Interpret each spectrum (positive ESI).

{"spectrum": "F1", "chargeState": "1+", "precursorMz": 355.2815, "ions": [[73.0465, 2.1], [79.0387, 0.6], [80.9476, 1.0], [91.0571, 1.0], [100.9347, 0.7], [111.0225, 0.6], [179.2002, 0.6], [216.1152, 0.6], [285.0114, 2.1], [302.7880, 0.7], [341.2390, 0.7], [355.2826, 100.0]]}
Reads as siloxane background ion. Retention 15.7 min. Collision energy 32.

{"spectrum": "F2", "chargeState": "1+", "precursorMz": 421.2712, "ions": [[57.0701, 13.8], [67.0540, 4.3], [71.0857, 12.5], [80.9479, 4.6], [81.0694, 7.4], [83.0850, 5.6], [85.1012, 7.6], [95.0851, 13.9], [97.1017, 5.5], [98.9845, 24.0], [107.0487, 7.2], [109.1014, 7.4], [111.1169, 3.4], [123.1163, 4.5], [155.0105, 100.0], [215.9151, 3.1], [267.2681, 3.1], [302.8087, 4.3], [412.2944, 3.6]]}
Ion formula probably C21H42O6P+. Retention 15.7 min. Collision energy 32.
Peak formulas, by exact mass: m/z 57.0701 C4H9+; m/z 67.0540 C5H7+; m/z 71.0857 C5H11+; m/z 81.0694 C6H9+; m/z 83.0850 C6H11+; m/z 85.1012 C6H13+; m/z 95.0851 C7H11+; m/z 97.1017 C7H13+; m/z 98.9845 H4O4P+; m/z 107.0487 C7H7O+; m/z 109.1014 C8H13+; m/z 123.1163 C9H15+; m/z 155.0105 C3H8O5P+
Structure candidates for C21H41O6P [M+H]+, most likely first: CPA(18:0/0:0), CCCCCCCCCCCCCCCCCC(=O)OCC1COP(=O)(O)O1 41%; none of these 59%

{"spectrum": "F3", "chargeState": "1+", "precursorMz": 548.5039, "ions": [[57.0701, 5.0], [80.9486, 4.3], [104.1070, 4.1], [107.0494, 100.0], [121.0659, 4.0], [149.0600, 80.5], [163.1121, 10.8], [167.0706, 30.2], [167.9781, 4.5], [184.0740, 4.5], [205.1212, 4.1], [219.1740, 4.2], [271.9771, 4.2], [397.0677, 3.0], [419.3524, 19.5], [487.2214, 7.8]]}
Likely Irganox 1076, CCCCCCCCCCCCCCCCCCOC(=O)CCc1cc(C(C)(C)C)c(O)c(C(C)(C)C)c1 or a close isomer (C35H62O3, [M+NH4]+). Retention 15.7 min. Collision energy 32.
Peak formulas, by exact mass: m/z 57.0701 C4H9+; m/z 107.0494 C7H7O+; m/z 121.0659 C8H9O+; m/z 149.0600 C9H9O2+; m/z 163.1121 C11H15O+; m/z 167.0706 C9H11O3+; m/z 219.1740 C15H23O+; m/z 419.3524 C27H47O3+
Structure candidates for C35H62O3 [M+NH4]+, most likely first: Irganox 1076, CCCCCCCCCCCCCCCCCCOC(=O)CCc1cc(C(C)(C)C)c(O)c(C(C)(C)C)c1 81%; none of these 19%

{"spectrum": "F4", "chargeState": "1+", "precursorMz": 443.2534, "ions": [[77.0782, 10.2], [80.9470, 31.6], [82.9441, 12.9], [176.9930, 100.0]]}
Ion formula probably C21H41NaO6P+. Class: Glycerophospholipids. Retention 15.7 min. Collision energy 32.
Peak formulas, by exact mass: m/z 176.9930 C3H7NaO5P+

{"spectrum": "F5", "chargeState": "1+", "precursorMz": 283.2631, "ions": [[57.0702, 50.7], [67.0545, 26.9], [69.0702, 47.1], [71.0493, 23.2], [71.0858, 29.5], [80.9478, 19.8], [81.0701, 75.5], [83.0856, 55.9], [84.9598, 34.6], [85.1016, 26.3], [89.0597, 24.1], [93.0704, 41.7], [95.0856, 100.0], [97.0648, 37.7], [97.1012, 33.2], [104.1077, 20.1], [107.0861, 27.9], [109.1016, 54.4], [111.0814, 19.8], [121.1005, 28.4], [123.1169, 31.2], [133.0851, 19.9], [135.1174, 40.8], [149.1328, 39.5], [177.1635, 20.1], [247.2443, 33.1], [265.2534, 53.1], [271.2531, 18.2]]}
C18H35O2+; most likely C18H34O2 as [M+H]+. No structure assigned. The spectrum may be mixed. Retention 15.7 min. Collision energy 32.
Peak formulas, by exact mass: m/z 57.0702 C4H9+; m/z 67.0545 C5H7+; m/z 69.0702 C5H9+; m/z 71.0493 C4H7O+; m/z 71.0858 C5H11+; m/z 81.0701 C6H9+; m/z 83.0856 C6H11+; m/z 85.1016 C6H13+; m/z 93.0704 C7H9+; m/z 95.0856 C7H11+; m/z 97.0648 C6H9O+; m/z 97.1012 C7H13+; m/z 107.0861 C8H11+; m/z 109.1016 C8H13+; m/z 111.0814 C7H11O+; m/z 121.1005 C9H13+; m/z 123.1169 C9H15+; m/z 135.1174 C10H15+; m/z 149.1328 C11H17+; m/z 265.2534 C18H33O+

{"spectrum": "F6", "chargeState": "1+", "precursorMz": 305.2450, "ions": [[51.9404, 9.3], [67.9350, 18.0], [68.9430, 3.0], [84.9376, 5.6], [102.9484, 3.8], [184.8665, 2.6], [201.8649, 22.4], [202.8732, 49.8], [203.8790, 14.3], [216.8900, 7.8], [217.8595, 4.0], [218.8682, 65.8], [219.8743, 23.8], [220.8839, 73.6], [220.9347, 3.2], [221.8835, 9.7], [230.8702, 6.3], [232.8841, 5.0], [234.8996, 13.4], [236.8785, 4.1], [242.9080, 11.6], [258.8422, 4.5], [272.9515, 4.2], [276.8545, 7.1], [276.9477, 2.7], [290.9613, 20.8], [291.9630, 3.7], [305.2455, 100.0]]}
The ion is C18H34NaO2+. Another ion of the same compound would help confirm this. Some main peaks are unassigned, so the spectrum may be mixed. The spectrum may be mixed. Retention 15.7 min. Collision energy 32.

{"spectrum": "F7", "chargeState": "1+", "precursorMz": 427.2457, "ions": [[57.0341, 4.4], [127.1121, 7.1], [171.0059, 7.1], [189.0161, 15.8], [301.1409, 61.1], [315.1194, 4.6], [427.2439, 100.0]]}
C24H36NaO5+; most likely C24H36O5 as [M+Na]+. No structure assigned. Retention 15.7 min. Collision energy 32.
Peak formulas, by exact mass: m/z 57.0341 C3H5O+; m/z 127.1121 C8H15O+; m/z 189.0161 C8H6NaO4+; m/z 301.1409 C16H22NaO4+; m/z 315.1194 C16H20NaO5+; m/z 427.2439 C24H36NaO5+ precursor
Structure candidates for C24H36O5 [M+Na]+, most likely first: 2-O-octanoyl 1-O-octyl benzene-1,2-dicarboxylate, CCCCCCCCOC(=O)c1ccccc1C(=O)OC(=O)CCCCCCC 11%; CCCCC(CC)COC(=O)c1ccccc1C(=O)OCC(CC)CCC(C)=O (in silico) 6%; none of these 83%

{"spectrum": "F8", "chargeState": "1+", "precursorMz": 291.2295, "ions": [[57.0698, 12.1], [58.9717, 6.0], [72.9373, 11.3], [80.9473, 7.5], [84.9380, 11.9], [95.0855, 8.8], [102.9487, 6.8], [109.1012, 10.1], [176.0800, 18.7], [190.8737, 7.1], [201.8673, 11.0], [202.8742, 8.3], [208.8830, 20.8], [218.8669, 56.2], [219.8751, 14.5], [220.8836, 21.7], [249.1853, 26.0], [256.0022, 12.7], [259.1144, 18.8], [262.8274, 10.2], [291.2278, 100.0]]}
Fragments with one fitting formula: 109.1012 C8H13+, 95.0855 C7H11+, 57.0698 C4H9+. No formula scored well. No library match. The spectrum may be mixed. Retention 15.8 min. Collision energy 32.

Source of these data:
Organism or sample type: Homo sapiens
Mass spectrometer: Thermo Q Exactive HF-X Orbitrap
Birth outcome: Not-live birth
Clinical group: normal semen quality
Material: seminal plasma
This injection: seminal quality: NSQ; chromatography: Reversed phase; Acquity UPLC HSS T3 C18 (100 x 2.1mm, 1.8um)
Title: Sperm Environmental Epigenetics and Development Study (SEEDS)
